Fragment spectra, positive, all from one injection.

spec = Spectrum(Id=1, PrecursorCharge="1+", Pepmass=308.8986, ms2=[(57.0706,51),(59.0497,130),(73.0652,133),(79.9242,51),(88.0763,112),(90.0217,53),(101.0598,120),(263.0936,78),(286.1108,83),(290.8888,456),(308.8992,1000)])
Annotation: Mass differences fit H2O to 290.8888. By mass alone: 101.0598 C5H9O2+, 88.0763 C4H10NO+, 73.0652 C4H9O+, 59.0497 C3H7O+, 57.0706 C4H9+. Formula: undetermined. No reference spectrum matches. It comes off at 50 s.

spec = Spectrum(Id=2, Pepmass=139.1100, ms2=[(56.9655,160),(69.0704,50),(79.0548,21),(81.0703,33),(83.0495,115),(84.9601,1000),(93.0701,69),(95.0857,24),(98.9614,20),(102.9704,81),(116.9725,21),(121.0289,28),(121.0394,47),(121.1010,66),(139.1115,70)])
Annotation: Best ion formula, uncertain: C9H15O+. Much of the strong signal is not assigned to this ion. It comes off at 81 s.

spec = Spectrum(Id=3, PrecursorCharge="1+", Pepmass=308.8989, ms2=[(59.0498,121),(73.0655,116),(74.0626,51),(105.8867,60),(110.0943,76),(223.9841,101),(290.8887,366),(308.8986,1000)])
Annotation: Mass differences fit H2O to 290.8887. By mass alone: 73.0655 C4H9O+, 59.0498 C3H7O+. Formula: undetermined. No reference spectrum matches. It comes off at 153 s.

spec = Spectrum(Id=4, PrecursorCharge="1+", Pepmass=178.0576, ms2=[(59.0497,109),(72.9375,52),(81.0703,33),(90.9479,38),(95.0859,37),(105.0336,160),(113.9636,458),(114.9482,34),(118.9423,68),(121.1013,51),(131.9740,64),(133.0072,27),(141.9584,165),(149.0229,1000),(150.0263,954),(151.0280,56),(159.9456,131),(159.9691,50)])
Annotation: Mass differences fit C2H4 to 150.0263. By mass alone: 59.0497 C3H7O+. Formula: undetermined. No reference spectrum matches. It comes off at 245 s.

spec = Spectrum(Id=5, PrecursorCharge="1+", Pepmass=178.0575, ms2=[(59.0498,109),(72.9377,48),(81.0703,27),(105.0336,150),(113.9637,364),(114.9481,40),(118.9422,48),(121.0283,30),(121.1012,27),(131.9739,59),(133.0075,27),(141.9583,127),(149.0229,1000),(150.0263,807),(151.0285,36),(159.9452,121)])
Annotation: Mass differences fit C2H4 to 150.0263. By mass alone: 59.0498 C3H7O+. Formula: undetermined. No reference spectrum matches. It comes off at 311 s.

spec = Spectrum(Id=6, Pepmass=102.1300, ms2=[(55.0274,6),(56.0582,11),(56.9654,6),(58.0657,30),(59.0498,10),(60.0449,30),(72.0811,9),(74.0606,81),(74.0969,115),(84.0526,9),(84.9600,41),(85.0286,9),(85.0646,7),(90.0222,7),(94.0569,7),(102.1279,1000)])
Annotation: C6H16N+; most likely C6H15N as [M+H]+. No structure assigned. It comes off at 313 s.

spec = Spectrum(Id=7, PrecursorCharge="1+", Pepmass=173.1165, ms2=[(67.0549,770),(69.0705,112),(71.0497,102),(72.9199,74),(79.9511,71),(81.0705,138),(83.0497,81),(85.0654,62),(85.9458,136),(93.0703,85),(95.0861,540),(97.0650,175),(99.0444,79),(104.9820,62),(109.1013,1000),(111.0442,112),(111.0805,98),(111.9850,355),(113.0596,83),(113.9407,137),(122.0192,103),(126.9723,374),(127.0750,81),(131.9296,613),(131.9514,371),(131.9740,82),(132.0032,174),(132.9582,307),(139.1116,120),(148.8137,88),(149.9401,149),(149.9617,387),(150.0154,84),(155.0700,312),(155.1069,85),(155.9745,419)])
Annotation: C9H17O3+; most likely C9H16O3 as [M+H]+. No structure assigned. It comes off at 364 s.

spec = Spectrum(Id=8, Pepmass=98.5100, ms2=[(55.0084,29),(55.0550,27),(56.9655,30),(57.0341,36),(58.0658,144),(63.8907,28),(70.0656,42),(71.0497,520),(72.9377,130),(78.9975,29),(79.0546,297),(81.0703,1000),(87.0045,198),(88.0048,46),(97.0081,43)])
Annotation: Formula: undetermined. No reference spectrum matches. It comes off at 389 s.

spec = Spectrum(Id=9, PrecursorCharge="1+", Pepmass=510.2329, ms2=[(71.0495,56,"C4H7O+"),(85.0288,41,"C4H5O2+"),(88.0469,26),(113.9351,27),(129.0549,30),(137.0594,218,"C8H9O2+"),(151.0391,34),(151.0748,102,"C9H11O2+"),(163.0750,247,"C10H11O2+"),(167.0698,59,"C9H11O3+"),(181.0488,202,"C9H9O4+"),(189.0903,202,"C12H13O2+"),(219.1009,1000,"C13H15O3+"),(220.1053,130),(277.1230,48,"C19H17O2+"),(287.1242,43),(295.1311,38),(317.1378,40,"C18H21O5+ (loss of C7H15NO5)"),(366.1382,39),(436.0827,32),(463.4501,45)])
Annotation: Best ion formula, uncertain: C25H36NO10+. Confidence 0.68. It comes off at 460 s.
Ranked candidates for C25H32O10 [M+NH4]+: Massonianoside B, COc1cc(C2Oc3c(O)cc(CCCO)cc3C2CO)ccc1OC1OC(C)C(O)C(O)C1O (8%); Schizandriside, COc1cc(C2c3cc(O)c(OC)cc3CC(CO)C2COC2OCC(O)C(O)C2O)ccc1O (5%); Isolariciresinol 9'-O-arabinofuranoside, COc1cc(C2c3cc(O)c(OC)cc3CC(CO)C2COC2OC(CO)C(O)C2O)ccc1O (3%); something else (84%)

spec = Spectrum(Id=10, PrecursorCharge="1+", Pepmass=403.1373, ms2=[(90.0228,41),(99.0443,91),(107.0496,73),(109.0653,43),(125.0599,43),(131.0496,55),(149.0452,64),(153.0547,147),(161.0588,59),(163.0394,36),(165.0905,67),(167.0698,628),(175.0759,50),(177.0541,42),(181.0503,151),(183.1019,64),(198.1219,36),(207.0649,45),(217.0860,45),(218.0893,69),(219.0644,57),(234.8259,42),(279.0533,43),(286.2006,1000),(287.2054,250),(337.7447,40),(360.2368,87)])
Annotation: Best ion formula, uncertain: C21H23O8+. Much of the strong signal is not assigned to this ion. It comes off at 487 s.

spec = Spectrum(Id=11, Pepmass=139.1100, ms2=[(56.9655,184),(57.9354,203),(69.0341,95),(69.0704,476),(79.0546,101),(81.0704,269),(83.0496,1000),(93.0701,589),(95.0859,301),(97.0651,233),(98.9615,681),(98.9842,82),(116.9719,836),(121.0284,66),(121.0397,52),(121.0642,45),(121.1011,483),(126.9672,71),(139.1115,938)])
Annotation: By mass alone: 121.1011 C9H13+, 95.0859 C7H11+, 93.0701 C7H9+, 81.0704 C6H9+, 79.0546 C6H7+, 69.0704 C5H9+. Formula: undetermined. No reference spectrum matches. It comes off at 511 s.

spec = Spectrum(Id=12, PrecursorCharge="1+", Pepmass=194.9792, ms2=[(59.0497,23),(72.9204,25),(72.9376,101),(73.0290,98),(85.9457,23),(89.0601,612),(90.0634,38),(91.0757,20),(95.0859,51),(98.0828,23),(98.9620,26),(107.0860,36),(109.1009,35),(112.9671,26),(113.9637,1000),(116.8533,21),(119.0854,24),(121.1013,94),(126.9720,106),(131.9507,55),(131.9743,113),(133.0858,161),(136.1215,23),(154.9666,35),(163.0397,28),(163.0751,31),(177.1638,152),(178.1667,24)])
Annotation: Likely iron adduct ion: FeC7H9NS+. Confidence 0.54. It comes off at 603 s.

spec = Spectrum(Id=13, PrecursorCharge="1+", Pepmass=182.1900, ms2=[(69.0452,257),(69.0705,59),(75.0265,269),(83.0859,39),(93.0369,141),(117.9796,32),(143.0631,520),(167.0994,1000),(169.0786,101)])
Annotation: The ion is C12H24N+. Much of the strong signal is not assigned to this ion. It comes off at 669 s.

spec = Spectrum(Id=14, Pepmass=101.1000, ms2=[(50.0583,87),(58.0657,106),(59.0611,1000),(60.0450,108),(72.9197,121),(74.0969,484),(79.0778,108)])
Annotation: Formula: undetermined. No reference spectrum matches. It comes off at 702 s.

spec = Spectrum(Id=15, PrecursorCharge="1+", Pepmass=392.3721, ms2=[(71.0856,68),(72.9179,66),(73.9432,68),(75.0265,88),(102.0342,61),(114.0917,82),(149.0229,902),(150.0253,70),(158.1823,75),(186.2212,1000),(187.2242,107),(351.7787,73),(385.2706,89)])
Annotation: Best ion formula, uncertain: C22H50NO4+. This spectrum alone may not be enough to confirm it. It comes off at 819 s.

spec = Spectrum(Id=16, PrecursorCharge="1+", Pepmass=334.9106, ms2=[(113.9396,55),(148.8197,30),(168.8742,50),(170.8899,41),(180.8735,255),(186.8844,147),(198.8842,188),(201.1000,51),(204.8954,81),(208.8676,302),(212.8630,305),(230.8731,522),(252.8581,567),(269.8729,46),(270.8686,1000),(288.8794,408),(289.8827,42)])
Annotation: Reads as inorganic or metal-containing ion. Confidence 0.80. It comes off at 851 s.

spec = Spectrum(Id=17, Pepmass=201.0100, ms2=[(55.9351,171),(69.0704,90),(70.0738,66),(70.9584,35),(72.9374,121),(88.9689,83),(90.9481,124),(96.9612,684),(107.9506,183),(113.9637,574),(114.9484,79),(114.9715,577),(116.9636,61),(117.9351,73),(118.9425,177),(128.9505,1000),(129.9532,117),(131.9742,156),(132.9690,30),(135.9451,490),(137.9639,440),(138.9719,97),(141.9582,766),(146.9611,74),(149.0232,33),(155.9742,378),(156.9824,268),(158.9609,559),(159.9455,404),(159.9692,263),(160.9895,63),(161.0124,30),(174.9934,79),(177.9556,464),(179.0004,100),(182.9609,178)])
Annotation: Reads as inorganic or metal-containing ion. Confidence 0.80. It comes off at 894 s.

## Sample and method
The study covers: Bacteria, Fungi
Acquired on: Q Exactive Plus
Preparation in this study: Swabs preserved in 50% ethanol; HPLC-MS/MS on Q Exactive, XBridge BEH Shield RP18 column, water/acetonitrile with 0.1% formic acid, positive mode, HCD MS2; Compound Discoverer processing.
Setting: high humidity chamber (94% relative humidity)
Material: building material coupon swab
Study: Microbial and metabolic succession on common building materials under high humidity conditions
Tags: metabolomics, built environment
